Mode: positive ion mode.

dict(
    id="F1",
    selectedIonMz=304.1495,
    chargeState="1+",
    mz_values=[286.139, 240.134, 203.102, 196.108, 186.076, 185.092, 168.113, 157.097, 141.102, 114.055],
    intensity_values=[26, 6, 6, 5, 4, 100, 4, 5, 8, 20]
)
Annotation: Likely Nicotianamine, NC(CCNC(CCN1CCC1C(=O)O)C(=O)O)C(=O)O (C12H21N3O6, [M+H]+). Estimated probability 0.76. It comes off at 1.4 min.
Chance of each structure for C12H21N3O6 [M+H]+: Nicotianamine, NC(CCNC(CCN1CCC1C(=O)O)C(=O)O)C(=O)O: 76% | not listed: 24%
Assigned peaks: 114.055 C5H8NO2+ | 141.102 C7H13N2O+ | 157.097 C7H13N2O2+ | 185.092 C8H13N2O3+ | 186.076 C8H12NO4+ | 196.108 C9H14N3O2+ | 203.102 C8H15N2O4+ | 240.134 C11H18N3O3+ loss of CH2O2 + H2O | 286.139 C12H20N3O5+ loss of H2O

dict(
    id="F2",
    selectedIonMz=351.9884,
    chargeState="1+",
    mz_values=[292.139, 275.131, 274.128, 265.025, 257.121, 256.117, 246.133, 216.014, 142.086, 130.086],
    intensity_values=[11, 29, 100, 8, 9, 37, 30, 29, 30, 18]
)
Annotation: Small ions: 142.086 C7H12NO2+, 130.086 C6H12NO2+. It comes off at 1.4 min.

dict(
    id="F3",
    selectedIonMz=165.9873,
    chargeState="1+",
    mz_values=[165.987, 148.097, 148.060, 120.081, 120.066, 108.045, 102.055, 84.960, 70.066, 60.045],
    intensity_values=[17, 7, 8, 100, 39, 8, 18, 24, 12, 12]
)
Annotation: No annotation. It comes off at 1.4 min.

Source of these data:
Sample origin: Mus musculus
Study design: Study of the effect of hyperoside (hyperin) on lipid metabolism in high-fat diet fed mice, using a multi-omics strategy including metabolomics, transcriptomics and gut flora analysis.
Treatment: high-fat diet
Data set: The effect of Hyperoside in High-fat Fed mus on Metabolism
Accession: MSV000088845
